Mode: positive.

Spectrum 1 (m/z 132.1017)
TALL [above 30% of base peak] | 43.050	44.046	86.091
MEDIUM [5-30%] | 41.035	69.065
Ion formula C6H14NO2+; adduct and structure open. Much of the strong signal is not assigned to this ion.

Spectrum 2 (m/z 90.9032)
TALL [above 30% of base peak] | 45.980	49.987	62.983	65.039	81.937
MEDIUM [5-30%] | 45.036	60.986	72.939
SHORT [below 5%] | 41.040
Reads as inorganic or metal-containing ion. Confidence 0.80.

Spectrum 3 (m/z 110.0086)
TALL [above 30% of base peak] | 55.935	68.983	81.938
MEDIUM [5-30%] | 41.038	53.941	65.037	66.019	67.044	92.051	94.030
Reads as inorganic or metal-containing ion. Confidence 0.80.

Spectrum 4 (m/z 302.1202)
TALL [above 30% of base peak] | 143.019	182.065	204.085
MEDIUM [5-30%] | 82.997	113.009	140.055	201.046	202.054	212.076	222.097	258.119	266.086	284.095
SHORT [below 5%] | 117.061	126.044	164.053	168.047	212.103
Ranked ion formulas (unconfirmed): C11H21NNaO7+ 0.11.

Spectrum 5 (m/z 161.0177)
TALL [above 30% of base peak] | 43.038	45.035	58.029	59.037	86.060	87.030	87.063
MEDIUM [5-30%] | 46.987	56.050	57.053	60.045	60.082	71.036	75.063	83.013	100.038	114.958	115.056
By mass alone: 83.013 C4H3O2+.

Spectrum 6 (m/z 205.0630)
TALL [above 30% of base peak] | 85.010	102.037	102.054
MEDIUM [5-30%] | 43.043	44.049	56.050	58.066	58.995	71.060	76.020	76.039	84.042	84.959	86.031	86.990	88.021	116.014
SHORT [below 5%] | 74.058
Likely formula C7H12N2O3S ([M+H]+, ion C7H13N2O3S+). Confidence 0.75.
Candidates for C7H12N2O3S [M+H]+, with the chance of each: 0.24 2-[(2-methyl-1,3-thiazolidine-4-carbonyl)amino]acetic acid, CC1NC(C(=O)NCC(=O)O)CS1; 0.04 C=CSCC(N)C(=O)NCC(=O)O (in silico); 0.72 not listed
Peaks: 44.049: C2H6N+; 56.050: C3H6N+; 58.066: C3H8N+; 58.995: C2H3S+; 71.060: C3H7N2+; 76.020: C2H6NS+; 76.039: C2H6NO2+; 85.010: C4H5S+; 86.990: C3H3OS+; 88.021: C3H6NS+; 102.037: C4H8NS+; 102.054: C4H8NO2+

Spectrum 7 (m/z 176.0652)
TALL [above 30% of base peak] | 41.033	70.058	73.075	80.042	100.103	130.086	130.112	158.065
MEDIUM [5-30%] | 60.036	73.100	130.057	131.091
By mass alone: 73.075 C3H9N2+.

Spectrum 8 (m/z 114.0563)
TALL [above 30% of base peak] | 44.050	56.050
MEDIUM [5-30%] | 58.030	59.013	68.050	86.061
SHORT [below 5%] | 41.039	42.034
Likely formula C5H7NO2 ([M+H]+, ion C5H8NO2+). Confidence 0.86.
Candidates for C5H7NO2 [M+H]+, with the chance of each: 0.34 N-Methylsuccinimide, CN1C(=O)CCC1=O; 0.03 2-ethylidene-1,3-oxazolidin-4-one, CC=C1NC(=O)CO1; 0.63 not listed
Peaks: 41.039: C3H5+ loss of C2H3NO2; 42.034: C2H4N+ loss of C3H4O2; 44.050: C2H6N+ loss of C3H2O2; 56.050: C3H6N+ loss of C2H2O2; 58.030: C2H4NO+ loss of C3H4O; 59.013: C2H3O2+ loss of C3H5N; 68.050: C4H6N+ loss of CH2O2; 86.061: C4H8NO+ loss of CO

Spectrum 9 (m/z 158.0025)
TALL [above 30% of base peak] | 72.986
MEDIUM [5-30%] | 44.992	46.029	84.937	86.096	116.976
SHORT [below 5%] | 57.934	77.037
Reads as inorganic or metal-containing ion. Confidence 0.80.

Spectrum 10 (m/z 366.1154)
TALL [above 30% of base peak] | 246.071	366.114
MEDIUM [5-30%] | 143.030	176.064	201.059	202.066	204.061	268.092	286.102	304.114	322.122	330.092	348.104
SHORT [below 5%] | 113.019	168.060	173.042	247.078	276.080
Losses from the precursor: H2O to 348.104, 2 H2O to 330.092, C6H10O5 to 204.061.

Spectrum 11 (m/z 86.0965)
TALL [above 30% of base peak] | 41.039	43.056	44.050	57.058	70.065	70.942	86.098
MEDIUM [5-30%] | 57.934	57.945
Likely formula C5H11N ([M+H]+, ion C5H12N+). Confidence 0.82.
Peaks: 41.039: C3H5+ loss of C2H7N; 44.050: C2H6N+ loss of C3H6; 70.065: C4H8N+ loss of CH4

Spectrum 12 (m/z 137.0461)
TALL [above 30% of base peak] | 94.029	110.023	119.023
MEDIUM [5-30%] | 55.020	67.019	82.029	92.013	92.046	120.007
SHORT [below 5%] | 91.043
Tentatively Hypoxanthine, Oc1ncnc2nc[nH]c12 (C5H4N4O, [M+H]+).

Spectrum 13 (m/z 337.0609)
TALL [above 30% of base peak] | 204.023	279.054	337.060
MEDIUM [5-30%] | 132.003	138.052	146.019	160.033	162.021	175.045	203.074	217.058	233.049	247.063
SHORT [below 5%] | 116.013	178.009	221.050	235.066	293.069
Ranked ion formulas (unconfirmed): C13H13N4O5S+ 0.23.

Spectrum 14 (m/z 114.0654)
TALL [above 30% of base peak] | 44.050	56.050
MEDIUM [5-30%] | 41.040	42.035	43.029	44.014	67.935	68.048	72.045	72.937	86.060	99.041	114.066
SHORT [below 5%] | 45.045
Likely formula C4H7N3O ([M+H]+, ion C4H8N3O+). Confidence 0.81.
Peaks: 41.040: C3H5+ loss of CH3N3O; 42.035: C2H4N+ loss of C2H4N2O; 44.014: CH2NO+ loss of C3H6N2; 44.050: C2H6N+ loss of C2H2N2O; 56.050: C3H6N+ loss of CH2N2O; 72.045: C3H6NO+ loss of CH2N2; 114.066: C4H8N3O+ precursor

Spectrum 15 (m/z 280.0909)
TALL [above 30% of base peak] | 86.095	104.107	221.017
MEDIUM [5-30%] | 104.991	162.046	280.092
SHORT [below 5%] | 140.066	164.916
[M+Na]+ of C8H20NO6P, probably Glycero-3-phosphocholine, C[N+](C)(C)CCOP(=O)([O-])OCC(O)CO. Confidence 0.84.
Candidates for C8H20NO6P [M+Na]+, with the chance of each: 0.84 Glycero-3-phosphocholine, C[N+](C)(C)CCOP(=O)([O-])OCC(O)CO; 0.03 beta-glycerylphosphocholine, C[N+](C)(C)CCOP(=O)([O-])OC(CO)CO; 0.13 not listed
Peaks: 86.095: C5H12N+; 104.107: C5H14NO+ choline; 221.017: C5H11NaO6P+ (piece *CCOP(=O)([O-])OCC(O)CO); 280.092: C8H20NNaO6P+ precursor

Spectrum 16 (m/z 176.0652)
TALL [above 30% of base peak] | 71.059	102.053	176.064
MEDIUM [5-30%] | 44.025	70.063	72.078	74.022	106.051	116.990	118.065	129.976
Losses from the precursor: C3H9N to 116.990. By mass alone: 71.059 C3H7N2+.

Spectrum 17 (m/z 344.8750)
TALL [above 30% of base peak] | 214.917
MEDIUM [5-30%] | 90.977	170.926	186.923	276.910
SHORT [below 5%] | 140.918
Reads as inorganic or metal-containing ion. A better scan would help confirm this. Confidence 0.78.

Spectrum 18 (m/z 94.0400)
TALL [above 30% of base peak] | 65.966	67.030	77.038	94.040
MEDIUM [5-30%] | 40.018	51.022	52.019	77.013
Likely formula C4H3N3 ([M+H]+, ion C4H4N3+).

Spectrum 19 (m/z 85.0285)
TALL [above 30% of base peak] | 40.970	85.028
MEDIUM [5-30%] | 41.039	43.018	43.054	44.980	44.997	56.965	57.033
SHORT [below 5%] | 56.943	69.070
Losses from the precursor: CO to 57.033, CO2 to 41.039. By mass alone: 57.033 C3H5O+, 43.018 C2H3O+, 41.039 C3H5+.

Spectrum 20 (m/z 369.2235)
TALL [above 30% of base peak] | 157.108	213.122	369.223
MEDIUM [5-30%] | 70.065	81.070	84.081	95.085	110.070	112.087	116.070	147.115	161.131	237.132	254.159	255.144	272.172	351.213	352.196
Likely H-arg-pro-pro-oh sulfate salt, NC(N)=NCCCC(N)C(=O)N1CCCC1C(=O)N1CCCC1C(=O)O or a close isomer (C16H28N6O4, [M+H]+). Confidence 0.73.
Candidates for C16H28N6O4 [M+H]+, with the chance of each: 0.73 H-arg-pro-pro-oh sulfate salt, NC(N)=NCCCC(N)C(=O)N1CCCC1C(=O)N1CCCC1C(=O)O; 0.27 not listed
Peaks: 70.065: C4H8N+; 81.070: C6H9+; 84.081: C5H10N+; 95.085: C7H11+; 110.070: C5H8N3+; 112.087: C5H10N3+; 116.070: C5H10NO2+; 157.108: C6H13N4O+; 161.131: C12H17+; 213.122: C10H17N2O3+; 237.132: C11H17N4O2+; 255.144: C11H19N4O3+; 272.172: C11H22N5O3+ loss of C5H7NO; 351.213: C16H27N6O3+ loss of H2O; 352.196: C16H26N5O4+ loss of NH3; 369.223: C16H29N6O4+ precursor

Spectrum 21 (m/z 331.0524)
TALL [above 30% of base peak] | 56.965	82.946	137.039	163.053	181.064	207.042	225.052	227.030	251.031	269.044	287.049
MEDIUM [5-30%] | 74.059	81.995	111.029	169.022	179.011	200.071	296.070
Ranked ion formulas (unconfirmed): C11H15N4O4S2+ 0.13. By mass alone: 74.059 C3H8NO+.

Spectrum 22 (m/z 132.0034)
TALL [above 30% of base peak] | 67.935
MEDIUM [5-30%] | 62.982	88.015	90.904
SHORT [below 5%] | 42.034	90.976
Reads as inorganic or metal-containing ion. Confidence 0.80.

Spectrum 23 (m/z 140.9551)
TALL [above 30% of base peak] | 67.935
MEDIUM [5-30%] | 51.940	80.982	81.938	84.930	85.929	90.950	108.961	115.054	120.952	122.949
Reads as inorganic or metal-containing ion. Confidence 0.80.

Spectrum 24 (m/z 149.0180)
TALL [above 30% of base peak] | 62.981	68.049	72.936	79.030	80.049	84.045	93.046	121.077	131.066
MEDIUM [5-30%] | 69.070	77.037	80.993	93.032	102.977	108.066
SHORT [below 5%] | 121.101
Losses from the precursor: C2H6O to 102.977.

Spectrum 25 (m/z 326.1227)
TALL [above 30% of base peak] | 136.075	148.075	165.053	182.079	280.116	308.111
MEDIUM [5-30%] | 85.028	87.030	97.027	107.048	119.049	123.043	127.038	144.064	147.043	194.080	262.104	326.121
Likely N-Fructosyl tyrosine, O=C(O)C(Cc1ccc(O)cc1)NCC1(O)OC(CO)C(O)C1O or a close isomer (C15H21NO8, [M+H-H2O]+). Confidence 0.72.
Candidates for C15H21NO8 [M+H-H2O]+, with the chance of each: 0.25 N-Fructosyl tyrosine, O=C(O)C(Cc1ccc(O)cc1)NCC1(O)OC(CO)C(O)C1O; 0.12 N-(1-deoxy-fructopyranos-1-yl)-tyrosine betaine, O=C(O)C(Cc1ccc(O)cc1)NCC1(O)OCC(O)C(O)C1O; 0.08 O=C(O)C(Cc1ccc(O)cc1)NCC(=O)C(O)C(O)C(O)CO; 0.07 O=C(O)C(Cc1ccc(O)cc1)NC1(CO)OC(CO)C(O)C1O; 0.48 not listed
Peaks: 85.028: C4H5O2+; 107.048: C7H7O+; 119.049: C8H7O+; 123.043: C7H7O2+; 127.038: C6H7O3+; 136.075: C8H10NO+; 144.064: C6H10NO3+; 147.043: C9H7O2+; 148.075: C9H10NO+; 165.053: C9H9O3+; 194.080: C10H12NO3+; 280.116: C14H18NO5+ loss of CH2O2; 308.111: C15H18NO6+ loss of H2O; 326.121: C15H20NO7+ precursor

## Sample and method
Organism or sample type: Homo sapiens
Acquired on: 6545 Q-TOF LC/MS
Data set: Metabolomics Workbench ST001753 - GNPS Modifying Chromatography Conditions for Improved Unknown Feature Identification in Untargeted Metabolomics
